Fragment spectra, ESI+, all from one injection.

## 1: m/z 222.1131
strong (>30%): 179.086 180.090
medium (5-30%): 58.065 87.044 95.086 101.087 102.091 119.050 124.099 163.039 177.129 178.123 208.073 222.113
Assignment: Tentative composition C12H16NO3+. Retention time: 14.3 min.

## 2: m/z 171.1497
strong (>30%): 72.045 [C3H6NO+ (loss of C6H13N)] 89.071 [C3H9N2O+ (loss of C6H10)] 171.150 [precursor]
medium (5-30%): 55.055 [C4H7+] 69.070 [C5H9+] 83.086 [C6H11+ (loss of C3H8N2O)] 93.070 [C7H9+ (loss of C2H10N2O)] 97.102 [C7H13+ (loss of C2H6N2O)] 111.081 [C7H11O+ (loss of C2H8N2)]
weak (<5%): 95.086 97.065 [C6H9O+ (loss of C3H10N2)] 107.086 [C8H11+ (loss of CH8N2O)] 125.096 [C8H13O+ (loss of CH6N2)] 139.076
Assignment: Tentatively 3-Cyclohexyl-1,1-dimethylurea, CN(C)C(=O)NC1CCCCC1 (C9H18N2O, [M+H]+). Retention time: 14.5 min.
Chance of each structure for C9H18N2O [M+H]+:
  3-Cyclohexyl-1,1-dimethylurea, CN(C)C(=O)NC1CCCCC1: 60%
  none of these: 40%

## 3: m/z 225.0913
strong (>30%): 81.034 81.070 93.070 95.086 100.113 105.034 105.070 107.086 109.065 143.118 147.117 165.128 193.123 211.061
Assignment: Tentative composition C15H13O2+. This scan alone may not settle the call. Retention time: 14.2 min.

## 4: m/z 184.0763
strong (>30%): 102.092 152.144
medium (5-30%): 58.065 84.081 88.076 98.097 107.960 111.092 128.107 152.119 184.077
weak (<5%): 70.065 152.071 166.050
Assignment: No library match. Formula: undetermined. By mass alone: 111.092 C6H11N2+, 88.076 C4H10NO+, 58.065 C3H8N+. Retention time: 14.5 min.

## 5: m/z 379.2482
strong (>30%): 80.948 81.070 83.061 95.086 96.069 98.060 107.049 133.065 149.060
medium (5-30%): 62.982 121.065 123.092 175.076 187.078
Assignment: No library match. Formula: undetermined. By mass alone: 123.092 C7H11N2+, 121.065 C8H9O+, 107.049 C7H7O+, 98.060 C5H8NO+, 95.086 C7H11+, 83.061 C4H7N2+, 81.070 C6H9+. Retention time: 14.5 min.

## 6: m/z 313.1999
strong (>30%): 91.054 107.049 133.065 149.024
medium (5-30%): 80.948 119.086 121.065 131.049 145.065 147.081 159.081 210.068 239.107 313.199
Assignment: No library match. Formula: undetermined. By mass alone: 121.065 C8H9O+, 119.086 C9H11+, 107.049 C7H7O+, 91.054 C7H7+. Retention time: 14.3 min.

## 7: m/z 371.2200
strong (>30%): 101.060 [C5H9O2+] 106.066 [C7H8N+] 111.044 [C6H7O2+] 129.055 199.124 [C13H15N2+] 285.172 [C16H21N4O+ (loss of C3H6N2O)]
medium (5-30%): 57.070 [C4H9+] 61.076 [C2H9N2+] 71.086 [C5H11+] 87.056 [C3H7N2O+] 147.066 192.114 [C10H14N3O+] 225.103 [C14H13N2O+] 296.103
Assignment: Tentatively CN(C)NC(=O)Nc1ccc(Cc2ccc(NC(=O)NN(C)C)cc2)cc1 (C19H26N6O2, [M+H]+). Retention time: 14.4 min.
Chance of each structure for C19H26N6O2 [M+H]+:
  CN(C)NC(=O)Nc1ccc(Cc2ccc(NC(=O)NN(C)C)cc2)cc1: 53%
  none of these: 47%

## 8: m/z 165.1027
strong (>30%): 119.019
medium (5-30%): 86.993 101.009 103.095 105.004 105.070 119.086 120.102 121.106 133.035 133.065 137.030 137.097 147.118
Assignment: Tentative composition C9H13N2O+. This spectrum alone may not be enough to confirm it. Retention time: 14.5 min.

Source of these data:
MS platform: Q Exactive
Preparation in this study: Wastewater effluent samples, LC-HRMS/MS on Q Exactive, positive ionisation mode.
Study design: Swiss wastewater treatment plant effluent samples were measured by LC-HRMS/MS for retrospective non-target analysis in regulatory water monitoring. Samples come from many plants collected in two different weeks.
Method: positive mode LC-MS/MS Q Exactive
Material: wastewater effluent
Title: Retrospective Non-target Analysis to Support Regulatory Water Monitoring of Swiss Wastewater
